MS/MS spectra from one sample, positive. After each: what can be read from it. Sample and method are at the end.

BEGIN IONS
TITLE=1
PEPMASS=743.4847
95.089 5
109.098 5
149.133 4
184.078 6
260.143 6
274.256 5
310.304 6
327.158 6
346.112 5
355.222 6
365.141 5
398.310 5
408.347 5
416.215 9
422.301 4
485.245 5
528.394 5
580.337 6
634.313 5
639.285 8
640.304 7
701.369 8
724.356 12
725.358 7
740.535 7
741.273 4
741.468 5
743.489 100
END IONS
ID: Tentative composition C38H73NaO10P+. A better scan would help confirm this. Retention time: 10.7 min.

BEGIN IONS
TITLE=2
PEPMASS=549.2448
121.101 7 C9H13+
152.074 6
225.112 6
256.256 8
293.174 13
299.199 7
311.188 20 C18H23N4O+
329.204 10 C23H25N2+
405.202 8 C26H29O4+
420.238 11
421.237 8
433.210 12 C26H29N2O4+
434.199 7
448.222 10
449.233 6 C29H29N4O+
455.164 6
462.208 8 C31H28NO3+
475.215 6 C30H27N4O2+
476.227 13 C32H30NO3+
477.219 10 C31H29N2O3+
488.303 6
493.260 8 C31H33N4O2+
521.254 19 C32H33N4O3+
522.254 11
523.255 7
533.256 9
546.450 6
549.249 100 C33H33N4O4+ precursor
END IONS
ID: Tentative composition C33H33N4O4+. This ion alone may not settle the call. Estimated probability 0.71. Retention time: 9.3 min.

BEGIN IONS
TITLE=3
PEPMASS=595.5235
121.101 10 C9H13+
135.080 8 C9H11O+
165.082 7
221.095 7
230.153 7
239.090 9
303.226 10
311.291 27
312.299 8
313.273 100 C19H37O3+
314.278 17
321.114 9
339.289 76 C21H39O3+
340.293 18
341.294 8
430.854 9
508.262 8
577.518 48 C37H69O4+
578.524 33
579.529 8
580.424 8
592.230 11
593.229 9
593.307 14
593.382 10
593.453 8
593.511 7
593.761 8
END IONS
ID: Tentative composition C37H71O5+. Retention time: 11.0 min.

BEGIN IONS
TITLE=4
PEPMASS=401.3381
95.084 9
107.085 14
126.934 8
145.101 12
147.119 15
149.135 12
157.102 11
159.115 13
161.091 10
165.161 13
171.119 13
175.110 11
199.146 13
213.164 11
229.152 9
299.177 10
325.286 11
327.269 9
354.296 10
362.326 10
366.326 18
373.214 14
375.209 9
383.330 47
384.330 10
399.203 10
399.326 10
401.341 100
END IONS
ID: Tentative composition C27H45O2+. Retention time: 11.5 min.

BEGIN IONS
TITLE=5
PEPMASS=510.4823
109.062 19
177.096 23
237.219 20 C16H29O+
254.244 46
255.119 20
256.262 77 C16H34NO+
479.013 24
492.478 69 C32H62NO2+
493.487 50
494.410 16
508.432 19
510.485 100 C32H64NO3+ precursor
END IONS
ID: Tentative composition C32H64NO3+. Estimated probability 0.61. Retention time: 12.2 min.

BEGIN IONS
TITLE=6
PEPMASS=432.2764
129.020 7 C5H5O4+
133.086 19 C6H13O3+
136.062 12
177.110 21 C8H17O4+
221.137 9 C10H21O5+
239.147 5 C10H23O6+
247.047 7
254.092 8
265.164 5
283.177 6 C12H27O7+
294.169 7
300.086 7
301.090 4
327.206 5
371.230 11 C16H35O9+
375.051 7
383.105 10
395.809 8
397.239 8 C18H37O9+
415.253 100 C18H39O10+
415.333 7
416.260 40
417.258 10
432.280 34 C18H42NO10+ precursor
END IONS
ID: Tentatively Nonaethylene glycol, OCCOCCOCCOCCOCCOCCOCCOCCOCCO (C18H38O10, [M+NH4]+). Estimated probability 0.62. Retention time: 3.2 min.
Ranked candidates for C18H38O10 [M+NH4]+: Nonaethylene glycol, OCCOCCOCCOCCOCCOCCOCCOCCOCCO: 62% | none of these: 38%

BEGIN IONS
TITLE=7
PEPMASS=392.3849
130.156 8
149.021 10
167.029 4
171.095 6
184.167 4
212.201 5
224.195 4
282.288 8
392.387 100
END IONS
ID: Ion formula C26H50NO+; adduct and structure open. A better scan would help confirm this. Retention time: 12.2 min.

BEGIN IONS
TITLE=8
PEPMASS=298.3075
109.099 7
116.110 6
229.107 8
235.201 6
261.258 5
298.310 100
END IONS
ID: Tentative composition C19H40NO+. Retention time: 10.9 min.

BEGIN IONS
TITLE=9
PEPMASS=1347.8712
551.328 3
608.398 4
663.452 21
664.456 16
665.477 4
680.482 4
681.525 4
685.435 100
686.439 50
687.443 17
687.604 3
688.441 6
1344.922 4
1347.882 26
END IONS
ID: Tentative composition C84H126NaO8P2+. This ion alone may not settle the call. Much of the strong signal is not assigned to this ion. Retention time: 14.2 min.

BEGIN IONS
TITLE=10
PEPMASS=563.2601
105.069 4
145.061 4 C8H10NaO+
202.123 5
262.248 3
266.138 4
420.232 4
464.216 3
475.208 9
476.218 5
476.258 4
479.241 5
489.227 8
490.230 5
492.225 5
493.267 5
503.242 23
504.250 22
505.251 12 C29H38NaO6+
506.265 7
515.232 4
520.243 5
531.240 6 C30H36NaO7+
532.246 35
533.245 10 C30H38NaO7+
535.271 4 C30H40NaO7+
546.517 4
547.552 4
563.266 100 C31H40NaO8+ precursor
END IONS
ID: Tentative composition C31H40NaO8+. Estimated probability 0.53. Retention time: 11.5 min.

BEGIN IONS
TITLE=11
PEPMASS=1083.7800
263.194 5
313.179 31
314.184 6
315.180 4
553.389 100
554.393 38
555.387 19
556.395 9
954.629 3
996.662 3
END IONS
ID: Tentative composition C60H116NaO10S2+. This ion alone may not settle the call. Much of the strong signal is not assigned to this ion. Retention time: 12.7 min.

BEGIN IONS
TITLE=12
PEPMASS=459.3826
169.194 14 C12H25+
170.194 7
201.164 7 C15H21+
219.179 12 C12H27OS+
220.187 4
241.213 23 C15H29O2+
242.214 5
266.207 6
273.187 47 C15H29O2S+
274.192 11
275.181 4
291.201 23 C15H31O3S+
292.200 5
443.385 4
457.317 13
457.355 8
459.384 100 C27H55O3S+ precursor
END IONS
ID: Tentative composition C27H55O3S+. Estimated probability 0.70. Retention time: 12.7 min.
Ranked candidates for C27H54O3S [M+H]+: CCCCCCCCCCCCOC(=O)CCS(=O)CCCCCCCCCCCC (in silico): 13% | none of these: 87%

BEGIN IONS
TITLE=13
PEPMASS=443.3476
119.085 12 C9H11+
131.087 11 C10H11+
133.102 11 C10H13+
135.116 16 C10H15+
147.116 15 C11H15+
159.118 25 C12H15+
160.116 15
161.133 12 C12H17+
171.115 16 C13H15+
173.131 17 C13H17+
185.132 20 C14H17+
187.145 12
211.145 11
225.159 11
253.198 18 C19H25+
315.175 11
316.189 10
325.208 11
365.315 15
366.320 11
367.222 12
370.190 11
383.331 22 C27H43O+
384.279 12
425.340 100 C29H45O2+
426.345 26
435.809 12
443.350 72 C29H47O3+ precursor
END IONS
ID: Tentative composition C29H47O3+. Estimated probability 0.55. Retention time: 7.6 min.

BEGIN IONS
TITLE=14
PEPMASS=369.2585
93.068 7 C7H9+
99.080 12 C6H11O+
107.085 7 C8H11+
111.056 8
123.116 8 C9H15+
125.097 11 C8H13O+
137.129 7
139.011 7
153.093 16
163.149 20 C12H19+
171.102 11 C9H15O3+
181.157 100 C12H21O+
182.163 11
299.260 6 C18H35O3+
354.295 6
355.279 8
END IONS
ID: Tentative composition C21H37O5+. Estimated probability 0.60. Retention time: 7.2 min.
Ranked candidates for C21H38O6 [M+H-H2O]+: CCC(=O)C(C)C(O)C(C)C(=O)OC1C(C)C(C(C)C)OC(O)(CC)C1C: 22% | none of these: 78%

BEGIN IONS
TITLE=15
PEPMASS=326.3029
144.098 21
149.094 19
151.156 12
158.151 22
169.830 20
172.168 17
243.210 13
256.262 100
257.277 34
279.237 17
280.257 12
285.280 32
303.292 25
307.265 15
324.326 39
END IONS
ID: Tentative composition C20H40NO2+. Retention time: 11.0 min.

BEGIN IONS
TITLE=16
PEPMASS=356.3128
149.131 4
265.253 3
282.279 5 C18H36NO+
283.263 4 C18H35O2+
298.269 4
307.260 3
310.274 100 C19H36NO2+
311.277 16
312.279 3
356.316 20 C21H42NO3+ precursor
END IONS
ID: Likely formula C21H41NO3 ([M+H]+, ion C21H42NO3+). Estimated probability 0.88. Retention time: 9.3 min.

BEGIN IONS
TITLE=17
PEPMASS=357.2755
91.052 7
105.068 8 C8H9+
107.084 13 C8H11+
117.070 9 C9H9+
119.087 8 C9H11+
121.100 9 C9H13+
123.117 10 C9H15+
131.087 20 C10H11+
133.104 15
135.081 10 C9H11O+
147.076 10
147.115 14 C11H15+
157.098 8
159.113 12
163.149 9 C12H19+
173.133 17 C13H17+
187.148 16 C14H19+
215.146 10
223.150 12
227.139 8
255.166 7
269.191 7 C19H25O+
269.227 8 C20H29+
293.233 24
293.285 9
311.235 29 C22H31O+
339.324 16
357.280 100 C24H37O2+ precursor
END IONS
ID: Tentative composition C24H37O2+. Estimated probability 0.55. Retention time: 11.0 min.

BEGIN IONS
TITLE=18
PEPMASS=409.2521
100.899 7
101.113 5
107.050 5 C7H7O+
109.096 5
119.050 5 C8H7O+
121.101 5 C9H13+
125.021 13 C4H6NaO3+
133.103 5 C10H13+
149.093 7 C8H14NaO+
176.150 6
193.083 7 C9H14NaO3+
194.086 4
211.094 41 C9H16NaO4+
228.203 4
233.069 6
247.135 8
270.226 5
313.320 4
373.153 5
377.284 4
391.248 22 C21H36NaO5+
393.279 5
406.252 5
406.293 6
406.714 5
407.318 4
409.256 100 C21H38NaO6+ precursor
END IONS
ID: Likely formula C21H38O6 ([M+Na]+, ion C21H38NaO6+). A better scan would help confirm this. Estimated probability 0.76. Retention time: 7.2 min.
Ranked candidates for C21H38O6 [M+Na]+: CCC(=O)C(C)C(O)C(C)C(=O)OC1C(C)C(C(C)C)OC(O)(CC)C1C: 22% | none of these: 78%

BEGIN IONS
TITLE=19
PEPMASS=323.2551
91.052 24
95.083 15
105.069 23 C8H9+
107.086 33 C8H11+
109.101 18 C8H13+
129.073 11
133.103 15
135.115 30 C10H15+
139.113 11 C9H15O+
145.100 15 C11H13+
147.119 12 C11H15+
149.131 19 C11H17+
151.110 34 C10H15O+
153.129 12 C10H17O+
161.132 35 C12H17+
163.109 14
175.149 13 C13H19+
177.128 14 C12H17O+
179.142 80 C12H19O+
180.145 14
199.142 13
213.167 12
241.191 13
259.207 13 C18H27O+
277.217 100 C18H29O2+
278.219 42
305.245 22 C20H33O2+
321.239 43
END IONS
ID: Tentative composition C20H35O3+. Estimated probability 0.83. Retention time: 9.4 min.

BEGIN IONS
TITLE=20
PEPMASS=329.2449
117.070 16 C9H9+
119.086 12 C9H11+
131.084 21 C10H11+
133.103 14 C10H13+
143.085 9 C11H11+
145.100 16 C11H13+
147.121 10
155.089 13
159.116 11 C12H15+
163.148 13 C12H19+
171.116 10 C13H15+
173.133 10 C13H17+
174.139 10
183.116 16 C14H15+
187.146 21 C14H19+
195.113 15
199.146 10 C15H19+
201.154 10
213.163 14 C16H21+
223.147 10
239.235 13
255.213 16 C19H27+
267.213 11 C20H27+
283.207 24 C20H27O+
285.219 14 C20H29O+
309.263 9
313.271 21
329.248 100 C22H33O2+ precursor
END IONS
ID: Tentative composition C22H33O2+. A better scan would help confirm this. Estimated probability 0.68. Retention time: 9.3 min.

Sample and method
Species: Cyanobacteria
Mass spectrometer: maXis
Preparation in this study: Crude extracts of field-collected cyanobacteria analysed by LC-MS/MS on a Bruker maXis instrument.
Method: maXis LC-MS/MS
Material: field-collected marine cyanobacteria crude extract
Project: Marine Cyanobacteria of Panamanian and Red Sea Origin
Keywords: cyanobacteria
MassIVE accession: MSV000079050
